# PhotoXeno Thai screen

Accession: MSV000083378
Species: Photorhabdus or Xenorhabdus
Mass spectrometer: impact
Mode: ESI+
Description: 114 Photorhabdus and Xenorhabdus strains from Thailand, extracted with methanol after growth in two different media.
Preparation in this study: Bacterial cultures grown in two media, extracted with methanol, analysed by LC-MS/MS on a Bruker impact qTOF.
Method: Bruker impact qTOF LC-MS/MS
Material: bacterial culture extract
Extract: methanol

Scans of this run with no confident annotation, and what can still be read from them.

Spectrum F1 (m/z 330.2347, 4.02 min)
311.1608 (10), 265.1550 (10), 224.1263 (6), 187.1442 (4), 184.1334 (13, C10H18NO2+), 183.1493 (3), 182.1172 (6, C10H16NO2+), 180.0671 (4), 178.1223 (5, C11H16NO+), 169.1345 (4), 157.1412 (6), 156.1377 (49, C9H18NO+), 154.1225 (12, C9H16NO+), 152.0701 (14, C8H10NO2+), 148.1159 (5), 147.1121 (65, C6H15N2O2+), 144.0428 (4), 136.0747 (6, C8H10NO+), 131.0893 (4), 130.0858 (100, C6H12NO2+), 130.0649 (6, C9H8N+), 129.1018 (13, C6H13N2O+), 128.0695 (10, C6H10NO2+), 124.0742 (5, C7H10NO+), 116.0694 (12, C5H10NO2+), 110.0705 (20, C5H8N3+), 106.0651 (4, C7H8N+), 96.0801 (4)
Assignment: Ion formula probably C16H32N3O4+.

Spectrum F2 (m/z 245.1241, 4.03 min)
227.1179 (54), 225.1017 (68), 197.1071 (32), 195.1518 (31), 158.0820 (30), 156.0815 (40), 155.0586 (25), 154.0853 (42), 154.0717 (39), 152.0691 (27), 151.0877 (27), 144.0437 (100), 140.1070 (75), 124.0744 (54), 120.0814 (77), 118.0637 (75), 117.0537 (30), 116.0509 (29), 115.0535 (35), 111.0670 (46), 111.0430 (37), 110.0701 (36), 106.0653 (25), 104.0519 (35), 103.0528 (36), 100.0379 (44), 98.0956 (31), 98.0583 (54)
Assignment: Fragments with one fitting formula: 98.0956 C6H12N+. Candidate ion formulas, none certain: C14H17N2O2+, score 0.21. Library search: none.

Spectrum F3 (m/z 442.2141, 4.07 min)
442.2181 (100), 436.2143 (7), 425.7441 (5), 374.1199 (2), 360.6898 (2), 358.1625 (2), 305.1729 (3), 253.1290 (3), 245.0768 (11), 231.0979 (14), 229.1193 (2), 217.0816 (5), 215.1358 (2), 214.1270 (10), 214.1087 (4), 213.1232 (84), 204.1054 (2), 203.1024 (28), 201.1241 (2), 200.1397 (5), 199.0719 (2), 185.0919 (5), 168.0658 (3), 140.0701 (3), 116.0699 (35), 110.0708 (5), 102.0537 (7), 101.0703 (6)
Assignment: Fragments with one fitting formula: 116.0699 C5H10NO2+, 102.0537 C4H8NO2+, 101.0703 C4H9N2O+. Candidate ion formulas, none certain: C24H32N3O3S+, score 0.17. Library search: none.

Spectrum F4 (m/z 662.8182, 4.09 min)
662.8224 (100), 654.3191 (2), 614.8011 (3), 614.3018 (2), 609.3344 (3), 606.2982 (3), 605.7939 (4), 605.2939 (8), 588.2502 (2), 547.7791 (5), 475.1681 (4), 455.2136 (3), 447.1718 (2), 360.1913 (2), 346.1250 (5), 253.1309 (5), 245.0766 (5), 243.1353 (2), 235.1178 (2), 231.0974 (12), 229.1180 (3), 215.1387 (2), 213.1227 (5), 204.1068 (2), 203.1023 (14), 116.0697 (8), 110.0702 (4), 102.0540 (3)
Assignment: Fragments with one fitting formula: 116.0697 C5H10NO2+, 102.0540 C4H8NO2+. No formula scored well. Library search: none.

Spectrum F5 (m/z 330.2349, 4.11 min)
330.2390 (9, precursor), 246.1800 (6, C11H24N3O3+ loss of C5H8O), 197.1637 (4, C11H21N2O+), 197.1298 (6, C15H17+), 187.1446 (9, C9H19N2O2+), 184.1325 (17, C10H18NO2+), 183.0578 (5), 182.1171 (5, C10H16NO2+), 170.0605 (7, C11H8NO+), 169.1334 (11, C9H17N2O+), 167.1176 (6, C9H15N2O+), 157.1402 (10), 156.1375 (100, C9H18NO+), 156.0768 (7, C6H10N3O2+), 154.1214 (7, C9H16NO+), 152.0693 (5, C8H10NO2+), 148.1156 (5), 147.1123 (80, C6H15N2O2+), 144.0437 (4, C9H6NO+), 139.1234 (7, C8H15N2+), 131.0872 (5), 130.0852 (88, C6H12NO2+), 129.1018 (31, C6H13N2O+), 128.0700 (4, C6H10NO2+), 116.0696 (34, C5H10NO2+), 110.0703 (38, C5H8N3+), 107.0472 (4), 95.0588 (7, C5H7N2+)
Assignment: Ion formula probably C16H32N3O4+.

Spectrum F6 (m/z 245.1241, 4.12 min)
241.1253 (9), 216.1033 (14), 213.1026 (35, C13H13N2O+ loss of CH4O), 195.1209 (15), 195.0919 (9, C13H11N2+ loss of CH6O2), 185.1078 (7, C12H13N2+ loss of C2H4O2), 177.1085 (7), 168.0799 (10, C12H10N+ loss of C2H7NO2), 156.0805 (7, C11H10N+ loss of C3H7NO2), 154.0764 (9), 153.0730 (30), 152.0714 (17, C8H10NO2+ loss of C6H7N), 141.1098 (9), 140.1065 (100, C8H14NO+), 135.0638 (7), 130.0645 (13, C9H8N+), 121.0806 (7), 121.0465 (7), 120.0795 (18), 118.0642 (8, C8H8N+), 117.0548 (18), 111.0666 (16), 107.0683 (19), 106.0647 (11, C7H8N+), 105.0682 (7, C8H9+), 103.0530 (13, C8H7+), 98.0587 (21, C5H8NO+), 96.0802 (7, C6H10N+)
Assignment: Ion formula probably C14H17N2O2+. A better scan would help confirm this.

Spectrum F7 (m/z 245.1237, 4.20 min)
241.1251 (10), 216.1023 (15, C13H14NO2+ loss of CH3N), 213.1019 (46, C13H13N2O+ loss of CH4O), 195.1204 (12), 195.0930 (10), 168.0802 (13, C12H10N+ loss of C2H7NO2), 156.0802 (11, C11H10N+ loss of C3H7NO2), 154.0716 (8), 153.0723 (23), 152.0707 (14, C8H10NO2+ loss of C6H7N), 145.0767 (17, C9H9N2+), 144.0651 (8), 143.0597 (15, C9H7N2+), 141.1091 (13), 140.1066 (100, C8H14NO+), 135.0631 (11), 130.0848 (8, C6H12NO2+), 130.0642 (15, C9H8N+), 129.0683 (11, C10H9+), 120.0801 (17), 118.0638 (26, C8H8N+), 117.0536 (27), 116.0483 (8, C8H6N+), 115.0531 (9, C9H7+), 107.0679 (18), 106.0640 (25, C7H8N+), 103.0530 (19, C8H7+), 98.0589 (13, C5H8NO+)
Assignment: Ion formula probably C14H17N2O2+. A better scan would help confirm this.

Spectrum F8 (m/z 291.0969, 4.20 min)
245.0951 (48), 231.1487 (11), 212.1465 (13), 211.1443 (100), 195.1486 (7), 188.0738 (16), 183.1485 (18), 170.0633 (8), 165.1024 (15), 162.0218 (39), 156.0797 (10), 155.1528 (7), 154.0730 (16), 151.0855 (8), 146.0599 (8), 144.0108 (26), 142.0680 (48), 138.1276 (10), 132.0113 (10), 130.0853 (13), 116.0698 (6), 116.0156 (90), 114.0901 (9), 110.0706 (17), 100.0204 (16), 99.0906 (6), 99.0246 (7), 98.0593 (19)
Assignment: Fragments with one fitting formula: 155.1528 C9H19N2+, 116.0698 C5H10NO2+, 99.0906 C5H11N2+. Candidate ion formulas, none certain: C11H19N2O5S+, score 0.14. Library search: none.

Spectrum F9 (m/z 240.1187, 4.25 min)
198.0760 (8, C9H12NO4+ loss of C3H6), 197.0682 (4), 195.1210 (6), 194.1176 (50, C11H16NO2+ loss of CH2O2), 184.0605 (9, C8H10NO4+ loss of C4H8), 176.1069 (12, C11H14NO+ loss of CH2O2 + H2O), 166.1227 (9, C10H16NO+ loss of C2H2O3), 153.0735 (8), 152.0701 (100, C8H10NO2+ loss of C4H8O2), 151.0748 (10, C9H11O2+ loss of C3H7NO2), 150.0545 (5, C8H8NO2+ loss of C4H10O2), 149.0960 (4), 148.1113 (12, C10H14N+ loss of C2H4O4), 138.0543 (18, C7H8NO2+), 134.0594 (36, C8H8NO+), 133.0877 (4), 131.0845 (7, C10H11+), 124.0752 (6, C7H10NO+), 123.0802 (9, C8H11O+), 120.0435 (27, C7H6NO+), 110.0591 (8, C6H8NO+), 108.0802 (4, C7H10N+), 108.0437 (4, C6H6NO+), 107.0690 (6), 107.0478 (5, C7H7O+), 106.0640 (60, C7H8N+), 105.0689 (9, C8H9+), 95.0842 (6, C7H11+)
Assignment: C12H18NO4+; most likely C12H17NO4 as [M+H]+. No structure assigned. A better scan would help confirm this.
Chance of each structure for C12H17NO4 [M+H]+: 13% CC1=C(C(=O)O)C(C(C)C)C(C(=O)O)=C(C)N1; 8% CCCC1C(C(=O)O)=C(C)NC(C)=C1C(=O)O; 79% other

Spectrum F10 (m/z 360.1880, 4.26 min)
245.1282 (9, C14H17N2O2+), 218.1364 (3), 217.1333 (23, C13H17N2O+), 214.1266 (9), 213.1231 (92, C10H17N2O3+), 126.0543 (2), 121.0834 (6), 120.0799 (100), 116.0698 (37, C5H10NO2+), 103.0531 (5, C8H7+), 98.0591 (7, C5H8NO+)
Assignment: Likely Phe-Pro-Pro, NC(Cc1ccccc1)C(=O)N1CCCC1C(=O)N1CCCC1C(=O)O or a close isomer (C19H25N3O4, [M+H]+).
Chance of each structure for C19H25N3O4 [M+H]+: 76% Phe-Pro-Pro, NC(Cc1ccccc1)C(=O)N1CCCC1C(=O)N1CCCC1C(=O)O; 24% other

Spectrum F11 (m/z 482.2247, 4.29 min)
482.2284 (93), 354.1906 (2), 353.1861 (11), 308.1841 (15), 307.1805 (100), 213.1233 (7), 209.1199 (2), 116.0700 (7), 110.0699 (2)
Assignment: Mass differences fit C5H7NO3 to 353.1861. Fragments with one fitting formula: 116.0700 C5H10NO2+. No formula scored well. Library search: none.

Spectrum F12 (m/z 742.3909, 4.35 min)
742.3959 (100, precursor), 644.3317 (4), 643.3287 (15, C28H47N6O11+ loss of C5H9NO), 596.3480 (3), 595.3442 (10), 567.3489 (5), 497.2788 (10), 496.2762 (35), 469.2849 (4), 468.2810 (16), 398.2121 (6), 397.2083 (34), 384.1954 (7), 383.1923 (38), 369.2130 (14), 355.1975 (8), 300.1555 (5), 285.1277 (8), 284.1240 (65), 256.1295 (7), 254.1496 (7), 247.1284 (7), 243.1333 (3), 213.1592 (5, C11H21N2O2+), 197.1284 (11, C10H17N2O2+), 185.1640 (3, C10H21N2O+), 169.1337 (11, C9H17N2O+), 155.0810 (14, C7H11N2O2+)
Assignment: Tentatively CCC(C)C(NC(=O)C(CCC(=O)O)NC(=O)CNC(=O)C1CCCN1C(=O)C(N)C(C)C)C(=O)NC(C(=O)NC(CCC(=O)O)C(=O)O)C(C)C or a related isomer (C33H55N7O12, [M+H]+).
Chance of each structure for C33H55N7O12 [M+H]+: 53% CCC(C)C(NC(=O)C(CCC(=O)O)NC(=O)CNC(=O)C1CCCN1C(=O)C(N)C(C)C)C(=O)NC(C(=O)NC(CCC(=O)O)C(=O)O)C(C)C; 3% CC(C)CC(NC(=O)C(CCC(=O)O)NC(=O)CNC(=O)C1CCCN1C(=O)C(N)C(C)C)C(=O)NC(C(=O)NC(CCC(=O)O)C(=O)O)C(C)C (in silico); 44% other

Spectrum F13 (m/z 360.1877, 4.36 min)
245.1287 (11, C14H17N2O2+), 218.1368 (3), 217.1334 (26, C13H17N2O+), 214.1265 (9), 213.1233 (94, C10H17N2O3+), 126.0542 (3), 121.0832 (8), 120.0799 (100), 117.0732 (2), 116.0698 (38, C5H10NO2+), 103.0531 (5, C8H7+), 98.0589 (7, C5H8NO+)
Assignment: Likely Phe-Pro-Pro, NC(Cc1ccccc1)C(=O)N1CCCC1C(=O)N1CCCC1C(=O)O or a close isomer (C19H25N3O4, [M+H]+). Likely class: Polypeptides.
Chance of each structure for C19H25N3O4 [M+H]+: 76% Phe-Pro-Pro, NC(Cc1ccccc1)C(=O)N1CCCC1C(=O)N1CCCC1C(=O)O; 24% other

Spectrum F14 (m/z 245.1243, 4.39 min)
229.1728 (4), 228.1209 (4), 227.1174 (17, C14H15N2O+ loss of H2O), 201.1390 (8, C13H17N2+ loss of CO2), 199.1226 (5, C13H15N2+ loss of CH2O2), 195.0917 (5, C13H11N2+ loss of CH6O2), 184.1111 (3), 159.0901 (4), 156.0786 (3), 155.0596 (5, C10H7N2+ loss of C4H10O2), 154.0660 (3), 144.0808 (4), 141.1104 (5), 140.1064 (100, C8H14NO+), 130.0871 (7, C6H12NO2+), 129.0570 (3), 120.0798 (15), 118.0638 (6, C8H8N+), 117.0538 (11), 116.0687 (3), 116.0152 (4), 115.0525 (7, C9H7+), 105.0330 (6, C7H5O+), 104.0478 (3), 103.0531 (9, C8H7+), 99.0433 (5, C5H7O2+), 98.0585 (7, C5H8NO+), 97.0504 (17)
Assignment: C14H17N2O2+; most likely C14H16N2O2 as [M+H]+. No structure assigned.

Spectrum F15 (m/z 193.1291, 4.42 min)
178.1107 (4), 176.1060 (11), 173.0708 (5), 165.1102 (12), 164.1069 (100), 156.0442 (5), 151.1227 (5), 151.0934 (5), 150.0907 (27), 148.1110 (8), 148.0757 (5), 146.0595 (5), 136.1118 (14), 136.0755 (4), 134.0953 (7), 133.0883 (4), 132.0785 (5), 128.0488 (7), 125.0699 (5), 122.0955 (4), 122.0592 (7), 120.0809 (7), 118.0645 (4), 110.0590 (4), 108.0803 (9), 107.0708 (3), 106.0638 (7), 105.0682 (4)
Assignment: No formula scored well. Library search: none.

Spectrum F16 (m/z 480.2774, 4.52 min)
480.2813 (35, precursor), 383.2281 (3), 366.2208 (12), 365.2183 (61, C18H29N4O4+), 339.2288 (2), 338.2268 (12), 337.2233 (79), 326.2076 (5), 268.1655 (12), 253.1373 (4), 252.1340 (32), 241.1736 (2), 240.1705 (19), 229.1548 (3), 224.1392 (4, C11H18N3O2+), 213.1235 (2), 211.1439 (14, C11H19N2O2+), 184.1519 (5), 183.1491 (54, C10H19N2O+), 156.0838 (9), 155.0811 (100, C7H11N2O2+), 127.0859 (20, C6H11N2O+), 116.0696 (13, C5H10NO2+), 110.0709 (3)
Assignment: Tentatively CCC(C)C(NC(=O)C1CCCN1C(=O)CNC(=O)C1CCCN1)C(=O)N1CCCC1C(=O)O or a related isomer (C23H37N5O6, [M+H]+).
Chance of each structure for C23H37N5O6 [M+H]+: 56% CCC(C)C(NC(=O)C1CCCN1C(=O)CNC(=O)C1CCCN1)C(=O)N1CCCC1C(=O)O; 3% CC(C)CC(NC(=O)C1CCCN1C(=O)CNC(=O)C1CCCN1)C(=O)N1CCCC1C(=O)O (in silico); 41% other

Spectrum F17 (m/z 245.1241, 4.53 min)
243.1513 (16), 241.1911 (13), 216.1251 (12), 203.1412 (13), 198.0914 (12, C13H12NO+ loss of CH5NO), 198.0547 (25), 180.1012 (28, C10H14NO2+ loss of C4H3N), 172.1109 (17, C12H14N+ loss of C2H3NO2), 172.0750 (13, C11H10NO+ loss of C3H7NO), 170.0957 (12, C12H12N+ loss of C2H5NO2), 170.0596 (15, C11H8NO+ loss of C3H9NO), 167.0728 (15), 155.0603 (17, C10H7N2+ loss of C4H10O2), 154.0657 (14, C11H8N+ loss of C3H9NO2), 144.0800 (38, C10H10N+), 141.0694 (16, C11H9+), 140.1063 (60, C8H14NO+), 138.0907 (30, C8H12NO+), 130.0635 (19, C9H8N+), 129.0693 (21, C10H9+), 128.0634 (24), 127.1210 (18), 120.0794 (37), 120.0552 (14), 115.0533 (28, C9H7+), 106.0358 (13), 105.0325 (100, C7H5O+), 103.0527 (16, C8H7+)
Assignment: C14H17N2O2+; most likely C14H16N2O2 as [M+H]+. No structure assigned. A better scan would help confirm this.

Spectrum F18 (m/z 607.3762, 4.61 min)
607.3802 (15, precursor), 492.3176 (3), 396.2678 (7), 395.2650 (36), 367.2699 (9), 312.1921 (5), 297.1998 (9), 296.1967 (61), 214.1264 (11), 213.1232 (100, C10H17N2O3+), 198.1314 (6), 197.1282 (55, C10H17N2O2+), 170.1368 (2), 169.1333 (26, C9H17N2O+), 116.0698 (7, C5H10NO2+)
Assignment: Tentatively CC(C)C(NC(=O)C1CCCN1)C(=O)NC(C(=O)NC(C(=O)N1CCCC1C(=O)N1CCCC1C(=O)O)C(C)C)C(C)C or a related isomer (C30H50N6O7, [M+H]+).
Chance of each structure for C30H50N6O7 [M+H]+: 65% CC(C)C(NC(=O)C1CCCN1)C(=O)NC(C(=O)NC(C(=O)N1CCCC1C(=O)N1CCCC1C(=O)O)C(C)C)C(C)C; 4% CC(C)C(N)C(=O)N1CCCC1C(=O)NC(C(=O)NC(C(=O)N1CCCC1C(=O)N1CCCC1C(=O)O)C(C)C)C(C)C (in silico); 31% other

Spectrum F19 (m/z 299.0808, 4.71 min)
299.0851 (83, precursor), 284.0856 (13), 257.0918 (5), 256.0981 (16), 255.0952 (100, C15H15N2S+ loss of CO2), 240.0357 (6), 237.0869 (3), 236.0821 (22), 227.0634 (5, C13H11N2S+ loss of C3H4O2), 226.0556 (5), 223.1222 (4, C15H15N2+ loss of CO2S), 223.0744 (13, C15H11O2+ loss of CH4N2S), 222.1144 (9), 221.1068 (5, C15H13N2+ loss of CH2O2S), 214.0547 (18), 213.0481 (36, C12H9N2S+ loss of C4H6O2), 211.1227 (17, C14H15N2+ loss of C2O2S), 186.0371 (3), 183.0554 (5), 174.0360 (4), 173.0291 (8), 172.0216 (4, C10H6NS+), 169.1339 (4), 156.0436 (7, C10H6NO+), 155.0604 (9, C10H7N2+), 142.0644 (3), 130.0645 (10, C9H8N+), 110.0704 (5)
Assignment: Ion formula probably C16H15N2O2S+. A better scan would help confirm this.
